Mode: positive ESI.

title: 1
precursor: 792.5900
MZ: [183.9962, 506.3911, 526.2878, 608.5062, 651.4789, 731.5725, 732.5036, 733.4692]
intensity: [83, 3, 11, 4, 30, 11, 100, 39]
Ion formula probably C46H83NO7P+. Eluted at 1205 s.

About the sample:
MS platform: LTQ Velos ETD
Sample: method: LC-MS/MS lipidomics, positive mode; run type: pooled QC
Title: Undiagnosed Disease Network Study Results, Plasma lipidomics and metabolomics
